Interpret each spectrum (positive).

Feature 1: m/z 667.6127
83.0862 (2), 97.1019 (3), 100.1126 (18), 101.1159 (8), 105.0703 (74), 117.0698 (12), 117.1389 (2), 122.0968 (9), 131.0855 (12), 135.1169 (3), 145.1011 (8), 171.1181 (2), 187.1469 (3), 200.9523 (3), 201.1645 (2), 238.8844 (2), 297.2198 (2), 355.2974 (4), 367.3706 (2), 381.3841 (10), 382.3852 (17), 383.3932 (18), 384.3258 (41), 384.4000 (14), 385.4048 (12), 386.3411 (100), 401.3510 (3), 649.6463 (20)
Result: By mass alone: 122.0968 C8H12N+, 105.0703 C8H9+, 100.1126 C6H14N+. Elutes at 1996 s.

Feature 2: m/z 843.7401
81.0703 (8, C6H9+), 85.1017 (4, C6H13+), 90.9936 (2), 95.0861 (4, C7H11+), 97.1014 (3, C7H13+), 101.9719 (2), 109.1015 (2, C8H13+), 123.1171 (3, C9H15+), 143.1019 (2), 156.8148 (2), 163.1800 (2), 358.9532 (2), 395.6831 (2), 421.4227 (3), 513.7457 (2), 551.5019 (3, C33H68NaO4+), 559.4761 (3), 565.5214 (16, C36H69O4+), 570.7891 (3), 573.4872 (4, C35H66NaO4+), 587.4996 (17), 601.5189 (3, C37H70NaO4+), 843.7402 (100, C52H100NaO6+ (precursor))
Result: Ion formula C52H100NaO6+; adduct and structure open. Likely class: Glycerolipids. (p = 0.99). Elutes at 1996 s.

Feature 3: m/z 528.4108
83.0862 (10, C6H11+), 85.1018 (47, C6H13+), 87.0446 (3), 89.0603 (100, C4H9O2+), 99.1172 (2), 107.0495 (4), 117.0907 (3), 129.9876 (3), 133.0647 (4, C9H9O+), 133.0860 (82, C6H13O3+), 135.1006 (2), 141.1641 (2), 177.1122 (22, C8H17O4+), 181.0857 (4), 221.1380 (3), 229.2153 (2), 371.2284 (2), 439.9272 (2), 511.3770 (2)
Result: Tentatively CCCCCCCCCCOCCOCCOCCOCCOCCOCCOCCOCCO or a related isomer (C26H54O9, [M+NH4]+). Likely class: Organooxygen compounds. (p = 0.69). Elutes at 1996 s.
Candidates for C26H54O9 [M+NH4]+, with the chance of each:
  CCCCCCCCCCOCCOCCOCCOCCOCCOCCOCCOCCO, p=69%
  not listed, p=31%

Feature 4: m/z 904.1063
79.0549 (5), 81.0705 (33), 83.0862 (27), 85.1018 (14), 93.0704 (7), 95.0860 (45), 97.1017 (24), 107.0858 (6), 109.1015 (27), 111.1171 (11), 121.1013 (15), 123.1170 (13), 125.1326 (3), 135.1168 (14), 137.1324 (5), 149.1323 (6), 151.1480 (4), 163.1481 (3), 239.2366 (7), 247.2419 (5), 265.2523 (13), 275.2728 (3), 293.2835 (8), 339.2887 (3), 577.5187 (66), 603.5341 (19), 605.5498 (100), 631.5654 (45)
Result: By mass alone: 123.1170 C9H15+, 121.1013 C9H13+, 111.1171 C8H15+, 109.1015 C8H13+, 107.0858 C8H11+, 97.1017 C7H13+, 95.0860 C7H11+, 93.0704 C7H9+, 85.1018 C6H13+, 83.0862 C6H11+, 81.0705 C6H9+. Elutes at 2002 s.

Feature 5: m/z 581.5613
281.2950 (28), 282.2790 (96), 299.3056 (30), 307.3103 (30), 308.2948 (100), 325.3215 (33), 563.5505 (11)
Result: Likely formula C36H72N2O3 ([M+H]+, ion C36H73N2O3+). Elutes at 2002 s.

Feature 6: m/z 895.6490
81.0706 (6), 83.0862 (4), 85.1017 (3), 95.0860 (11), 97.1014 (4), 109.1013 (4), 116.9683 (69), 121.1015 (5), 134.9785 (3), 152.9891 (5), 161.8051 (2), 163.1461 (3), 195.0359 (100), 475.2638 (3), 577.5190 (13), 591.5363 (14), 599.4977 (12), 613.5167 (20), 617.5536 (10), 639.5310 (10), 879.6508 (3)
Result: By mass alone: 121.1015 C9H13+, 95.0860 C7H11+, 81.0706 C6H9+. Elutes at 1995 s.

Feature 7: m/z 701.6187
105.0703 (17, C8H9+), 117.0701 (10, C9H9+), 122.0965 (3), 131.0855 (15, C10H11+), 143.0852 (2), 145.1011 (5, C11H13+), 173.1328 (2), 201.1628 (3), 215.1795 (3), 355.2996 (15), 367.2991 (5), 384.3257 (100), 401.3524 (40), 665.5991 (6, C44H77N2O2+)
Result: Ion formula probably C44H81N2O4+. Likely class: Fatty Acyls. (p = 0.67). Elutes at 2001 s.
Candidates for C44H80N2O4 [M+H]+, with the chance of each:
  CCCCCCC(O)CCCCCCCCCCC(=O)NCc1cccc(CNC(=O)CCCCCCCCCCC(O)CCCCCC)c1, p=42%
  not listed, p=58%

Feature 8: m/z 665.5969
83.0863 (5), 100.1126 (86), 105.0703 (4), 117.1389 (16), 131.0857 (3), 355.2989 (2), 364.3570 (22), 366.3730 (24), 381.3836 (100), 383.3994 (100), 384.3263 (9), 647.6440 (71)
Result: By mass alone: 117.1389 C6H17N2+, 100.1126 C6H14N+. Elutes at 1995 s.

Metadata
Source: Homo sapiens
Mass spectrometer: Exactive (Thermo Scientific)
Run details: material: hepatoma cells; treatment: untreated control; extract: chloroform/methanol; strain: HepG2
Dataset: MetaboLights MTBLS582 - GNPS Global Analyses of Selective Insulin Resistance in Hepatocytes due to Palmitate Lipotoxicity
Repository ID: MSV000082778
